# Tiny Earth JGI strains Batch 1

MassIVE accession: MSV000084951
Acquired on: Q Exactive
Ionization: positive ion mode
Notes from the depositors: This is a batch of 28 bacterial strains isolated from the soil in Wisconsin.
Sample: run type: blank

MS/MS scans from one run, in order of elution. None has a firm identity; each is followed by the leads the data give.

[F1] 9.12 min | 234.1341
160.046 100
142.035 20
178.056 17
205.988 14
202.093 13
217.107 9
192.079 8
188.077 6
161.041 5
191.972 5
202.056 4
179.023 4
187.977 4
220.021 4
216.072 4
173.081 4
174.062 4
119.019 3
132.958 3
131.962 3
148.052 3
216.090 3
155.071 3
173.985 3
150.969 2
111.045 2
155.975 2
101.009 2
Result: Tentative composition C10H20NO5+. Some main peaks are unassigned, so the spectrum may be mixed.

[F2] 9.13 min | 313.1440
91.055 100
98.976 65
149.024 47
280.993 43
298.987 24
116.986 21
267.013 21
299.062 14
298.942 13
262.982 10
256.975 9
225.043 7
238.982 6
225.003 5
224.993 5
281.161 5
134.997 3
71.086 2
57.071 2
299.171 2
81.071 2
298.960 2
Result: [M+H]+ of C19H20O4; a weak lead is Benzyl butyl phthalate, CCCCOC(=O)c1ccccc1C(=O)OCc1ccccc1 or something close to it. Some main peaks are unassigned, so the spectrum may be mixed.

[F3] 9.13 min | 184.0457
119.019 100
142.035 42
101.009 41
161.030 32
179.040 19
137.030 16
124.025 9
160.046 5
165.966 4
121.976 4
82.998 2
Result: Reads as magnesium adduct ion (MgC6H10NO4+). Estimated probability 0.63.

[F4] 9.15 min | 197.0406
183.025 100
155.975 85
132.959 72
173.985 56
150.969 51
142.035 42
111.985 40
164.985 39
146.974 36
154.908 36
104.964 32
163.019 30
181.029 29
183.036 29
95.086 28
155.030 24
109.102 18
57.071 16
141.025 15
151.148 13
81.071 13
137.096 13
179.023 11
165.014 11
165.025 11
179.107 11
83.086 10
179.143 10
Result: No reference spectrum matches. No formula scored well. Neutral losses: CH4O to 165.014, C2H2O to 155.030. Small ions: 81.071 C6H9+.

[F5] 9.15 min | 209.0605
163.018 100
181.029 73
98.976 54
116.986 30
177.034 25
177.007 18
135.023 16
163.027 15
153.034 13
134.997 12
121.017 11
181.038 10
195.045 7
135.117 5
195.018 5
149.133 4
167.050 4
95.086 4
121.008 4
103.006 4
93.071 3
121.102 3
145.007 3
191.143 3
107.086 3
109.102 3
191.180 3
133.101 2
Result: Reads as calcium adduct ion (CaC8H13N2O2+). Estimated probability 0.71.

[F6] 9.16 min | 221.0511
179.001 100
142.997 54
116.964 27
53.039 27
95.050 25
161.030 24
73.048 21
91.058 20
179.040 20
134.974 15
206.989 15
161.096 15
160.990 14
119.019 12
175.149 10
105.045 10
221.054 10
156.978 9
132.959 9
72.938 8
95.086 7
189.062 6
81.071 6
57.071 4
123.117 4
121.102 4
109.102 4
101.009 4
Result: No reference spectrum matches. No formula scored well. Neutral losses: C2H2O to 179.040, C2H4O2 to 161.030. Small ions: 105.045 C6H5N2+.

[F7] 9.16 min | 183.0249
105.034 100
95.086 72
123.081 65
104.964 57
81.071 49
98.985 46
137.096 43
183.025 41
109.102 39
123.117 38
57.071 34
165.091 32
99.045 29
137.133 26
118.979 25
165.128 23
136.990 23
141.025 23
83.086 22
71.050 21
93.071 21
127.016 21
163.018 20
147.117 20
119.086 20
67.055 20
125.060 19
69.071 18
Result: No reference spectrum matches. No formula scored well. Neutral losses: HF to 163.018. Small ions: 67.055 C5H7+.

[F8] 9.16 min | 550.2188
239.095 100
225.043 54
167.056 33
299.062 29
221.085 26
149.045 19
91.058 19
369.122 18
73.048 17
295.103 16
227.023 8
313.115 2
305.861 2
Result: Reads as siloxane background ion. Estimated probability 0.95.

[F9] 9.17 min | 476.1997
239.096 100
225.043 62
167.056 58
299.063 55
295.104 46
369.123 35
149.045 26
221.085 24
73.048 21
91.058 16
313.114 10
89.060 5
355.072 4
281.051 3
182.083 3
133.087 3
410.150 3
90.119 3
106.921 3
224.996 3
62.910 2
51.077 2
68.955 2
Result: Reads as siloxane background ion. Estimated probability 0.95.

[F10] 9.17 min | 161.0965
161.096 100 C11H13O+ precursor
133.065 71 C9H9O+ (C2H4 lost)
119.019 25
115.015 8
129.031 7
101.009 5
119.086 5 C9H11+ (C2H2O lost)
137.030 4
105.070 4 C8H9+ (C3H4O lost)
127.035 3
117.070 3
133.102 3
143.086 2
91.055 2
115.055 1
Result: Tentative composition C11H13O+. Estimated probability 0.76.

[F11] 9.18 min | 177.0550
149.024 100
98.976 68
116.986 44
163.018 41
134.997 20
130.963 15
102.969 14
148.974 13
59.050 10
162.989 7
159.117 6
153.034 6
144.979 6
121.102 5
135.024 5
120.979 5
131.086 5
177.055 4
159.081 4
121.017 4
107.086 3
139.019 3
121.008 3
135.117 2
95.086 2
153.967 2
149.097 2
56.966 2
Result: [M+H-H2O]+ of C10H10O4; best candidate, uncertain: Monoethyl phthalate, CCOC(=O)c1ccccc1C(=O)O. Some main peaks are unassigned, so the spectrum may be mixed.

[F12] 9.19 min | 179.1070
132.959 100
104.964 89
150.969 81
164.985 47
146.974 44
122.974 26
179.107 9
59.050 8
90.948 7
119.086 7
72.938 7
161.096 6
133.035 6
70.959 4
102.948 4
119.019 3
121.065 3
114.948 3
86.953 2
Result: Tentative composition C11H15O2+. Possibly formed in the source. Some main peaks are unassigned, so the spectrum may be mixed.

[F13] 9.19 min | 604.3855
177.128 100 C12H17O+
263.165 74 C16H23O3+
207.102 67 C12H15O3+
87.045 40 C4H7O2+
163.076 14 C10H11O2+
121.065 14 C8H9O+
219.138 9 C14H19O2+
475.235 3
Result: [M+NH4]+ of C34H50O8, probably Cc1cc(CCC(=O)OCCOCCOCCOC(=O)CCc2cc(C)c(O)c(C(C)(C)C)c2)cc(C(C)(C)C)c1O. Likely class: Benzene and substituted derivatives. Estimated probability 0.73.
Structure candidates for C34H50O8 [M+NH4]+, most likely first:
  Cc1cc(CCC(=O)OCCOCCOCCOC(=O)CCc2cc(C)c(O)c(C(C)(C)C)c2)cc(C(C)(C)C)c1O (73%)
  none of these (27%)

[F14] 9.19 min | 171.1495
171.150 100 C9H19N2O+ precursor
89.072 63 C3H9N2O+ (C6H10 lost)
72.045 38 C3H6NO+ (C6H13N lost)
83.086 15 C6H11+ (C3H8N2O lost)
69.071 11 C5H9+
125.097 8 C8H13O+ (CH6N2 lost)
153.091 8
107.086 7 C8H11+ (CH8N2O lost)
55.055 6 C4H7+
93.071 6 C7H9+ (C2H10N2O lost)
95.086 5 C7H11+ (C2H8N2O lost)
57.034 4 C3H5O+
153.127 4
57.071 4 C4H9+
111.081 4 C7H11O+ (C2H8N2 lost)
97.065 4 C6H9O+ (C3H10N2 lost)
71.050 4 C4H7O+
135.117 3
85.065 3 C5H9O+ (C4H10N2 lost)
99.045 3
81.071 2
67.055 2
109.102 2
111.045 1
Result: [M+H]+ of C9H18N2O; a weak lead is 3-Cyclohexyl-1,1-dimethylurea, CN(C)C(=O)NC1CCCCC1 or something close to it. Estimated probability 0.55.
Structure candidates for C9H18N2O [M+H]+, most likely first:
  3-Cyclohexyl-1,1-dimethylurea, CN(C)C(=O)NC1CCCCC1 (30%)
  none of these (70%)

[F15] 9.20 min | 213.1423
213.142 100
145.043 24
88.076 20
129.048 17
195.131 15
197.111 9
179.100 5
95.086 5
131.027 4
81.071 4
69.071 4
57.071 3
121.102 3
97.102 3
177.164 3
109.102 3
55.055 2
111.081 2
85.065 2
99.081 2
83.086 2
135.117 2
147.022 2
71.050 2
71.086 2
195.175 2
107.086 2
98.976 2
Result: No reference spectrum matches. No formula scored well. Neutral losses: H2O to 195.131. Small ions: 135.117 C10H15+, 121.102 C9H13+, 109.102 C8H13+, 107.086 C8H11+, 97.102 C7H13+, 95.086 C7H11+, 83.086 C6H11+, 81.071 C6H9+, 71.086 C5H11+, 69.071 C5H9+, 57.071 C4H9+, 55.055 C4H7+.

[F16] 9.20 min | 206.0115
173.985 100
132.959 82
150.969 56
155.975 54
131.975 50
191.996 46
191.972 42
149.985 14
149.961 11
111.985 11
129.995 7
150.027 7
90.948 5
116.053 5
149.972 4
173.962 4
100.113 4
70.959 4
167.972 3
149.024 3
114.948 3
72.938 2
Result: Reads as inorganic or metal-containing ion. Estimated probability 0.65.

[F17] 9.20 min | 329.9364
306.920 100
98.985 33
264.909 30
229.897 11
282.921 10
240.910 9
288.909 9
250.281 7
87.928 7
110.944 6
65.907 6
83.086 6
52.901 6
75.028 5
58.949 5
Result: Reads as inorganic or metal-containing ion. Estimated probability 0.80.

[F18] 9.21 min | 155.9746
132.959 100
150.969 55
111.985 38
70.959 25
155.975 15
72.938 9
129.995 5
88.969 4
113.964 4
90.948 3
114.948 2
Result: Reads as inorganic or metal-containing ion. Estimated probability 0.80.

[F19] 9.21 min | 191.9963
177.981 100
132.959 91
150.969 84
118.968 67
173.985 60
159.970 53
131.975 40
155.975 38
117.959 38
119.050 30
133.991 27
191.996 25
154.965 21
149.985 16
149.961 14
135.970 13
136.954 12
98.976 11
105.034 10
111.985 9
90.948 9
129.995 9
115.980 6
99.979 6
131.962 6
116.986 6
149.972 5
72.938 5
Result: Reads as inorganic or metal-containing ion. Estimated probability 0.80.
